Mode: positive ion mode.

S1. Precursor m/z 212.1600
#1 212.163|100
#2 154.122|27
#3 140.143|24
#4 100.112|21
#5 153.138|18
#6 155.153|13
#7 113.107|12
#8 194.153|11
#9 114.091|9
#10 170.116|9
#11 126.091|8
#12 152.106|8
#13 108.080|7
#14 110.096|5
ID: Small ions: 155.153 C9H19N2+, 100.112 C6H14N+. Eluted at 86.3 min.

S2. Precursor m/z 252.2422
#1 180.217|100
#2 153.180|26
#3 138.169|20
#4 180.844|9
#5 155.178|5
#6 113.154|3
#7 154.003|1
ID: Ion formula C15H30N3+; adduct and structure open. This scan alone may not settle the call. Some main peaks are unassigned, so the spectrum may be mixed. Eluted at 86.3 min.

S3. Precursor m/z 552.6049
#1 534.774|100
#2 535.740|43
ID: Best ion formula, uncertain: C37H78NO+. This scan alone may not settle the call. Eluted at 86.6 min.

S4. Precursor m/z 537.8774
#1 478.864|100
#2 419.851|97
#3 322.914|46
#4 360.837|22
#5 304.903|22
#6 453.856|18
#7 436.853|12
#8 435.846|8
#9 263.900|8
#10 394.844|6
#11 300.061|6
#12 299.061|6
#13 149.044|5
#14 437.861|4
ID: Reads as inorganic or metal-containing ion. Confidence 0.80. Eluted at 86.6 min.

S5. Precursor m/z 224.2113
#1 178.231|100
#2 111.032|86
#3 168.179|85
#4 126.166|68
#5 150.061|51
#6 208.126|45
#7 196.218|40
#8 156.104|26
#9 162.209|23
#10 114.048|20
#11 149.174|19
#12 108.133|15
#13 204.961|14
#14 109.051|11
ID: Ion formula C13H26N3+; adduct and structure open. This scan alone may not settle the call. Some main peaks are unassigned, so the spectrum may be mixed. Eluted at 86.7 min.

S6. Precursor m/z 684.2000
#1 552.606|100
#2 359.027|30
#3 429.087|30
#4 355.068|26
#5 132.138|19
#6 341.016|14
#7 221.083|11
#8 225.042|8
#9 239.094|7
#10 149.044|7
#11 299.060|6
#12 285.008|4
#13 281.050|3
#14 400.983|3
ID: Reads as siloxane background ion. Confidence 0.95. Eluted at 86.7 min.

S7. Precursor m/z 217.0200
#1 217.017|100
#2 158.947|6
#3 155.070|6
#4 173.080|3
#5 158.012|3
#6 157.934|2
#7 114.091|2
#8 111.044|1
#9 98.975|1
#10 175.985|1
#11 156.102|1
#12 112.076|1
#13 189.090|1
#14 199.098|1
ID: No confident match or formula. Eluted at 86.8 min.

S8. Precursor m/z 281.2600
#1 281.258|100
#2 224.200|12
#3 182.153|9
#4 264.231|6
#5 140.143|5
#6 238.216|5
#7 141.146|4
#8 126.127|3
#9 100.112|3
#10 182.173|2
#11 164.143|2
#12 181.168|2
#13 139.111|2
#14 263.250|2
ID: C17H33N2O+; most likely C17H32N2O as [M+H]+. No structure assigned. Confidence 0.73. Eluted at 86.9 min.
Peak formulas, by exact mass: 281.258 = C17H33N2O+ precursor; 264.231 = C17H30NO+ (loss of NH3); 238.216 = C15H28NO+ (loss of C2H5N); 224.200 = C14H26NO+ (loss of C3H7N); 182.153 = C11H20NO+ (loss of C6H13N); 164.143 = C11H18N+ (loss of C6H15NO); 140.143 = C9H18N+ (loss of C8H15NO); 139.111 = C9H15O+ (loss of C8H18N2); 126.127 = C8H16N+ (loss of C9H17NO); 100.112 = C6H14N+ (loss of C11H19NO)

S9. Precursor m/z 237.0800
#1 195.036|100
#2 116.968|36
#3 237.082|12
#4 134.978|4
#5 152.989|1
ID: Probably not a sample metabolite as such: calcium adduct ion, CaC8H21O3S+. Confidence 0.93. Eluted at 86.9 min.

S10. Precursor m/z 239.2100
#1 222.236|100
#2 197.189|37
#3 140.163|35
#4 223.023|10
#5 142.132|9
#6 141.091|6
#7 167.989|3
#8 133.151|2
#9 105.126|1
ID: Ion formula C14H27N2O+; adduct and structure open. This scan alone may not settle the call. Some main peaks are unassigned, so the spectrum may be mixed. Eluted at 86.9 min.

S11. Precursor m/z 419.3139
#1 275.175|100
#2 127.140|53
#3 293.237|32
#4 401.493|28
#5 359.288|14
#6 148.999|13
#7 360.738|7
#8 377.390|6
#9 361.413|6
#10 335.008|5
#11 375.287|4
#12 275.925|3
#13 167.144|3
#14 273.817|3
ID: Best ion formula, uncertain: C26H43O4+. This scan alone may not settle the call. Some main peaks are unassigned, so the spectrum may be mixed. Eluted at 87.0 min.

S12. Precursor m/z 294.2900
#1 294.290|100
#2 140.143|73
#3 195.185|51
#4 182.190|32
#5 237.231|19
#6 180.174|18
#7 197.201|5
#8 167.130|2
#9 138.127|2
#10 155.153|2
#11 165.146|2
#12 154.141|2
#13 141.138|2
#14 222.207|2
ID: C18H36N3+; most likely C18H35N3 as [M+H]+. No structure assigned. Confidence 0.87. Eluted at 87.1 min.
Peak formulas, by exact mass: 294.290 = C18H36N3+ precursor; 237.231 = C15H29N2+ (loss of C3H7N); 197.201 = C12H25N2+ (loss of C6H11N); 195.185 = C12H23N2+ (loss of C6H13N); 182.190 = C12H24N+ (loss of C6H12N2); 180.174 = C12H22N+ (loss of C6H14N2); 140.143 = C9H18N+ (loss of C9H18N2)

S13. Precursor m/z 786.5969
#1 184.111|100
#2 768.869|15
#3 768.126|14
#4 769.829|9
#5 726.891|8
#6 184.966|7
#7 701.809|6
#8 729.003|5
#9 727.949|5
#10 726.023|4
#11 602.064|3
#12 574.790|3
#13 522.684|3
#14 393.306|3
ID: Best ion formula, uncertain: C44H85NO8P+. This scan alone may not settle the call. Confidence 0.73. Eluted at 87.2 min.
Peak formulas, by exact mass: 184.111 = C13H14N+

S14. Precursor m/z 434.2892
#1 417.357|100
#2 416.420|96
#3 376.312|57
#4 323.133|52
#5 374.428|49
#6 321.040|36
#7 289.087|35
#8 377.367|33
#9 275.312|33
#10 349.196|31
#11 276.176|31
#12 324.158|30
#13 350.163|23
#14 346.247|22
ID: Best ion formula, uncertain: C25H40NO5+. This scan alone may not settle the call. Some main peaks are unassigned, so the spectrum may be mixed. Eluted at 87.2 min.

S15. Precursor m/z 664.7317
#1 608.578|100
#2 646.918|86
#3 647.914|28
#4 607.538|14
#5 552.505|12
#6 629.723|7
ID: Reads as inorganic or metal-containing ion. Confidence 0.80. Eluted at 87.3 min.

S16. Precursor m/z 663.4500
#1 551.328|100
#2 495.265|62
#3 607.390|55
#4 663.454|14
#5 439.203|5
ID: [M+H]+ of C42H63O4P, probably Tris(2,4-di-tert-butylphenyl)phosphate, CC(C)(C)c1ccc(OP(=O)(Oc2ccc(C(C)(C)C)cc2C(C)(C)C)Oc2ccc(C(C)(C)C)cc2C(C)(C)C)c(C(C)(C)C)c1. Likely class: Organic phosphoric acids and derivatives. Confidence 0.80. Eluted at 87.3 min.
Peak formulas, by exact mass: 663.454 = C42H64O4P+ precursor; 607.390 = C38H56O4P+ (loss of C4H8); 551.328 = C34H48O4P+ (loss of C8H16); 495.265 = C30H40O4P+ (loss of C12H24); 439.203 = C26H32O4P+
Structure candidates for C42H63O4P [M+H]+, most likely first: Tris(2,4-di-tert-butylphenyl)phosphate, CC(C)(C)c1ccc(OP(=O)(Oc2ccc(C(C)(C)C)cc2C(C)(C)C)Oc2ccc(C(C)(C)C)cc2C(C)(C)C)c(C(C)(C)C)c1 (80%); tris(3,5-ditert-butylphenyl) phosphate, CC(C)(C)c1cc(OP(=O)(Oc2cc(C(C)(C)C)cc(C(C)(C)C)c2)Oc2cc(C(C)(C)C)cc(C(C)(C)C)c2)cc(C(C)(C)C)c1 (4%); none of these (16%)

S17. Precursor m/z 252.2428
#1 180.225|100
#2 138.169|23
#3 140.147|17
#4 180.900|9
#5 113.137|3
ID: Ion formula C15H30N3+; adduct and structure open. This scan alone may not settle the call. Some main peaks are unassigned, so the spectrum may be mixed. Eluted at 87.4 min.

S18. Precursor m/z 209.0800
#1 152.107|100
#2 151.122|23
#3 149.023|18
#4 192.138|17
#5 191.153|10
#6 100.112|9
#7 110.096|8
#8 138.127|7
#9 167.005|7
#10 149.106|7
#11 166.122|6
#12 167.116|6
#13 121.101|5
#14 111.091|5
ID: Best ion formula, uncertain: C11H13O4+. This scan alone may not settle the call. Eluted at 87.4 min.

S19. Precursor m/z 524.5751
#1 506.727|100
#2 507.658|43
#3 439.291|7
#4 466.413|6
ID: Best ion formula, uncertain: C35H74NO+. Eluted at 87.5 min.

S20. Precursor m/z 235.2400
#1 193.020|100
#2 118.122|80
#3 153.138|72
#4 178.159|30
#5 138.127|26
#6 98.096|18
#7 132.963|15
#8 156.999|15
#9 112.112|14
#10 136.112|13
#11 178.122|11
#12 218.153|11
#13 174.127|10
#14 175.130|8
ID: Possibly a dimer of the ion at 118.122. Eluted at 87.5 min.

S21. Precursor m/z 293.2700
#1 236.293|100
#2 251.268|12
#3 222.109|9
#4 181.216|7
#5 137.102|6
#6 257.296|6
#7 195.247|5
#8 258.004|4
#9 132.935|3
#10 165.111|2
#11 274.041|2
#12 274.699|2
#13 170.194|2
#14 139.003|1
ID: Ion formula C17H33N4+; adduct and structure open. This scan alone may not settle the call. Some main peaks are unassigned, so the spectrum may be mixed. Eluted at 87.6 min.

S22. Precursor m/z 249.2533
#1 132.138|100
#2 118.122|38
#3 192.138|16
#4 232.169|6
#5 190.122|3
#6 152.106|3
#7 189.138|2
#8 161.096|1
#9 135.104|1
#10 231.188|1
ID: Small ions: 132.138 C7H18NO+, 118.122 C6H16NO+. Eluted at 87.6 min.

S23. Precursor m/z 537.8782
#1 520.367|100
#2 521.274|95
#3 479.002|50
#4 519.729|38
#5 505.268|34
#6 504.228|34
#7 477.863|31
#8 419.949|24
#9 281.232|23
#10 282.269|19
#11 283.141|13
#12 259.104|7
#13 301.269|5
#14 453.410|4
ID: Reads as inorganic or metal-containing ion. This scan alone may not settle the call. Confidence 0.78. Eluted at 87.7 min.

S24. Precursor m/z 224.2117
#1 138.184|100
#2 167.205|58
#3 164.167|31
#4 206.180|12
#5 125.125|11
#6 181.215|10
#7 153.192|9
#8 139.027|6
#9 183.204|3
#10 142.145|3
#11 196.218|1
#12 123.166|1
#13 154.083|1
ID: Ion formula C13H26N3+; adduct and structure open. This scan alone may not settle the call. Some main peaks are unassigned, so the spectrum may be mixed. Eluted at 87.7 min.

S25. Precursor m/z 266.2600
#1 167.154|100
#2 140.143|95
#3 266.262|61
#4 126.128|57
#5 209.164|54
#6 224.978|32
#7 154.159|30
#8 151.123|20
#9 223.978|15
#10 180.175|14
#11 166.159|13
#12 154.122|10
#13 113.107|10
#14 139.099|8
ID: Small ions: 167.154 C10H19N2+, 166.159 C11H20N+, 154.159 C10H20N+, 151.123 C9H15N2+, 140.143 C9H18N+, 126.128 C8H16N+, 113.107 C6H13N2+. Eluted at 87.8 min.

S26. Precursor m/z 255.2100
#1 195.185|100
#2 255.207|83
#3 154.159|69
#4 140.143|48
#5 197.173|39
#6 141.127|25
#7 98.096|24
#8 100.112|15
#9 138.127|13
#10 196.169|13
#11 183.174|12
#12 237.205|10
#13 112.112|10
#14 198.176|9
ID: Not annotated. Eluted at 87.9 min.

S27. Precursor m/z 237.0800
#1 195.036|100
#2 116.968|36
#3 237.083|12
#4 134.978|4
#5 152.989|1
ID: Probably not a sample metabolite as such: calcium adduct ion, CaC8H21O3S+. Confidence 0.93. Eluted at 88.0 min.

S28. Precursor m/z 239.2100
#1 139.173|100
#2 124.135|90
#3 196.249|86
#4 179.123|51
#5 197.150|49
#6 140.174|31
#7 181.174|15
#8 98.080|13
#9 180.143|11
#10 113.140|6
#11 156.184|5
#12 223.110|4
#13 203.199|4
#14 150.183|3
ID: Ion formula C14H27N2O+; adduct and structure open. This scan alone may not settle the call. Some main peaks are unassigned, so the spectrum may be mixed. Eluted at 88.0 min.

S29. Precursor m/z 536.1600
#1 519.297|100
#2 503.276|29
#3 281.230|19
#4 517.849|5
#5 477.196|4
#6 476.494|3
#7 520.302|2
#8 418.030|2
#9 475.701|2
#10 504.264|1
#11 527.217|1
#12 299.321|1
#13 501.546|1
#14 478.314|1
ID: Reads as siloxane background ion. This scan alone may not settle the call. Confidence 0.93. Eluted at 88.1 min.

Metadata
Source: Homo sapiens
Acquired on: LTQ Orbitrap Velos
Preparation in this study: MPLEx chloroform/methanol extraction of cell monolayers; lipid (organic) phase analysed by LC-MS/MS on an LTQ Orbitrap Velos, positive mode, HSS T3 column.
Time: 48 h
Method: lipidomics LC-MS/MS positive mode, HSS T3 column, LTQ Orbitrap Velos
Material: primary human airway epithelial cells
Treatment: icMERS-CoV infection
Dataset: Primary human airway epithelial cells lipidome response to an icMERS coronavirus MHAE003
